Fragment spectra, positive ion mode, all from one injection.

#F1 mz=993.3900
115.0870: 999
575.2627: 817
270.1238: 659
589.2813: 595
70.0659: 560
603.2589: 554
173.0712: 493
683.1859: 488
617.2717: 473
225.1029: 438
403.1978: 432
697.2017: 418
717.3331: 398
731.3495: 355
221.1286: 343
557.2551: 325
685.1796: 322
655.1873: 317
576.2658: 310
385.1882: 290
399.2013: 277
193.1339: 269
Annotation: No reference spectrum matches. No formula scored well. Small ions: 115.0870 C5H11N2O+, 70.0659 C4H8N+. Possible markers: 70.0659 (proline immonium). It comes off at 14.1 min.

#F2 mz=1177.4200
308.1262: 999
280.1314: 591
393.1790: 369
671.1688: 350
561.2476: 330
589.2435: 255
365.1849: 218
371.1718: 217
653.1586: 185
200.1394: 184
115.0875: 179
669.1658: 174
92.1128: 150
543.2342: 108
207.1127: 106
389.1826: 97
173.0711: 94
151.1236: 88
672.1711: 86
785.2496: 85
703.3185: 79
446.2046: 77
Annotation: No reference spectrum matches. No formula scored well. Small ions: 151.1236 C9H15N2+, 115.0875 C5H11N2O+. It comes off at 14.0 min.

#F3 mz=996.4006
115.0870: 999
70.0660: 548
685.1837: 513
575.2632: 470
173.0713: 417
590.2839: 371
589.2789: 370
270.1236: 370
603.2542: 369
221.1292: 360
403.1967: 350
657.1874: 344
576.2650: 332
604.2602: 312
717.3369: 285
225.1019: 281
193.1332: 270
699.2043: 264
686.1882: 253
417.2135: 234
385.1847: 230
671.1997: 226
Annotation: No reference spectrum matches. No formula scored well. Small ions: 115.0870 C5H11N2O+, 70.0660 C4H8N+. Possible markers: 70.0660 (proline immonium). It comes off at 14.3 min.

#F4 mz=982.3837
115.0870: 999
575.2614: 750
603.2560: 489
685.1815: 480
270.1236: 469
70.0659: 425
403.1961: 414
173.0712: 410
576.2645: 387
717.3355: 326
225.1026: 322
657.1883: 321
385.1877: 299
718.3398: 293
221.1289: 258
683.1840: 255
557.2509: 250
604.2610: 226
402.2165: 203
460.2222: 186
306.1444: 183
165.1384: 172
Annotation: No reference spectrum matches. No formula scored well. Small ions: 115.0870 C5H11N2O+, 70.0659 C4H8N+. Possible markers: 70.0659 (proline immonium). It comes off at 13.9 min.

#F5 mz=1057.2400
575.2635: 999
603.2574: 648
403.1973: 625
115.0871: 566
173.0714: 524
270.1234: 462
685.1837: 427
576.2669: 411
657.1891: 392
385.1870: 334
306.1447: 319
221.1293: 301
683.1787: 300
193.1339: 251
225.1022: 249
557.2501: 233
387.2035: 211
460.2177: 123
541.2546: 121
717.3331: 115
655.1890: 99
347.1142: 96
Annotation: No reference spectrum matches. No formula scored well. Small ions: 115.0871 C5H11N2O+. It comes off at 14.2 min.

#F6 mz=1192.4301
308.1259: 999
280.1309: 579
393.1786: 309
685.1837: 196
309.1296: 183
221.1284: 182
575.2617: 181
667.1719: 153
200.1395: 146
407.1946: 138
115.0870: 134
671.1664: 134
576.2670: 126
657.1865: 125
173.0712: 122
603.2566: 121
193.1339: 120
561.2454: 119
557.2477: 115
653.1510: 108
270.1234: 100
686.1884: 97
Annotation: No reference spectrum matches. No formula scored well. Small ions: 115.0870 C5H11N2O+. It comes off at 14.3 min.

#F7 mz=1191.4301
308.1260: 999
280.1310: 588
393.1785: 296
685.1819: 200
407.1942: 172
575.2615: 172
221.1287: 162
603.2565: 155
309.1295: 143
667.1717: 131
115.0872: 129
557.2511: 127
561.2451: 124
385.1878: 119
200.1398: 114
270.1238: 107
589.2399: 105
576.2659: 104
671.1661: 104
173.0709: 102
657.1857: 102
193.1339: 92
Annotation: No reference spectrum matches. No formula scored well. Small ions: 115.0872 C5H11N2O+. It comes off at 14.3 min.

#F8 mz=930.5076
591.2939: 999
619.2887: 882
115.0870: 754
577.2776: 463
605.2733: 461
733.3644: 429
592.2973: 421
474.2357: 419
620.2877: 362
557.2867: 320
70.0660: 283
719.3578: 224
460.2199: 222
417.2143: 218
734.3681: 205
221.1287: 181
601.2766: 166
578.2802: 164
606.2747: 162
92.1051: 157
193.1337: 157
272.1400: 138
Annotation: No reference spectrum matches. No formula scored well. Small ions: 115.0870 C5H11N2O+, 70.0660 C4H8N+. Possible markers: 70.0660 (proline immonium). It comes off at 14.3 min.

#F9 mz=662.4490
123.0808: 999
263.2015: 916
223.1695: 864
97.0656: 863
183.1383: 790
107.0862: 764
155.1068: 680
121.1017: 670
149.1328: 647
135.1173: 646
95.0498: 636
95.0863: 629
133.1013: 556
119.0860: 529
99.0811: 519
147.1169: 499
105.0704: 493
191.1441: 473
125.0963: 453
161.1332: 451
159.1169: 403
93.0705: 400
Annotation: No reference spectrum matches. Formula candidates: C34H64NO11+ (score 0.21, explains 100%). Small ions: 161.1332 C12H17+, 159.1169 C12H15+, 149.1328 C11H17+, 147.1169 C11H15+, 135.1173 C10H15+, 133.1013 C10H13+, 123.0808 C8H11O+, 121.1017 C9H13+, 119.0860 C9H11+, 107.0862 C8H11+, 105.0704 C8H9+, 99.0811 C6H11O+, 97.0656 C6H9O+, 95.0863 C7H11+, 95.0498 C6H7O+, 93.0705 C7H9+. It comes off at 14.3 min.

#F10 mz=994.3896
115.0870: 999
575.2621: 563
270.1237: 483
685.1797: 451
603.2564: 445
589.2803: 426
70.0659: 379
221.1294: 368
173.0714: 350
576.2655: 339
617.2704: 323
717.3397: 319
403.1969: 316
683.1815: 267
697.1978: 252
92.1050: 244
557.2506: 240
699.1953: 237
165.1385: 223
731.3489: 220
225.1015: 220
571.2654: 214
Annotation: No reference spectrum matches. No formula scored well. Small ions: 115.0870 C5H11N2O+, 70.0659 C4H8N+. Possible markers: 70.0659 (proline immonium). It comes off at 14.0 min.

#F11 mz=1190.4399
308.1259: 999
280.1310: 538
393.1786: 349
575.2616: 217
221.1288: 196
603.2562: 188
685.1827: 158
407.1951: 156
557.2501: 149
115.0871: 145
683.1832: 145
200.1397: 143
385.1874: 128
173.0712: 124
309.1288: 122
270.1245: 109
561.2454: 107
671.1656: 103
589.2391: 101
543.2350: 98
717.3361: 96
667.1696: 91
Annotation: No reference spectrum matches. No formula scored well. Small ions: 115.0871 C5H11N2O+. It comes off at 14.4 min.

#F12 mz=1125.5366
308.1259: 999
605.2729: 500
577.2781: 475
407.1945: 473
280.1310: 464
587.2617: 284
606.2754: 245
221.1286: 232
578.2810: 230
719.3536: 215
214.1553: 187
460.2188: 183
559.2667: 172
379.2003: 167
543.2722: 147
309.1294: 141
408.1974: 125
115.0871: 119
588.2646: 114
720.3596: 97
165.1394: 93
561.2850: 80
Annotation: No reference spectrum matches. No formula scored well. Small ions: 165.1394 C10H17N2+, 115.0871 C5H11N2O+. It comes off at 14.3 min.

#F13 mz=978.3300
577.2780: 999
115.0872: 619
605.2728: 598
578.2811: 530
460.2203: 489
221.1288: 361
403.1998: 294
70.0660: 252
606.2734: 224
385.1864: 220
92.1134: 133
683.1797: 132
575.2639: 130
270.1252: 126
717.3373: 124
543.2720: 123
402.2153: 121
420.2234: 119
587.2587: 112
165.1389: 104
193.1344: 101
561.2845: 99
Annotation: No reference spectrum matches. No formula scored well. Small ions: 165.1389 C10H17N2+, 115.0872 C5H11N2O+, 70.0660 C4H8N+. Possible markers: 70.0660 (proline immonium). It comes off at 14.0 min.

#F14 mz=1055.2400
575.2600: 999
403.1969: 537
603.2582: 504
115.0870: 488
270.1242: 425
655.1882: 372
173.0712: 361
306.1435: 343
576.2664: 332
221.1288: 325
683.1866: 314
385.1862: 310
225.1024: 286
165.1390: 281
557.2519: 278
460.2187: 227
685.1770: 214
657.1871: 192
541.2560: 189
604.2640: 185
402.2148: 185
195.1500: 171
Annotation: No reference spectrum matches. No formula scored well. Small ions: 165.1390 C10H17N2+, 115.0870 C5H11N2O+. It comes off at 14.3 min.

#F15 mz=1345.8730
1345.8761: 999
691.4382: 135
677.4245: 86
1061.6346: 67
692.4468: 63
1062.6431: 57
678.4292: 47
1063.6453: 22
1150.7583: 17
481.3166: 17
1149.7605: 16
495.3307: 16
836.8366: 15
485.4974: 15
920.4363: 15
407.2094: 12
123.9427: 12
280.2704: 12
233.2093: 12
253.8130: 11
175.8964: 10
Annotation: Ion C73H126NaO20+, likely [M+Na]+ of C73H126O20; structure open. It comes off at 14.1 min.

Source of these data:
Sample origin: Theonella swinhoei
MS platform: Q Exactive
Preparation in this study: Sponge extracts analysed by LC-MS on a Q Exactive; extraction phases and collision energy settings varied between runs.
Title: Theonella swinhoei (white chemotype)
Repository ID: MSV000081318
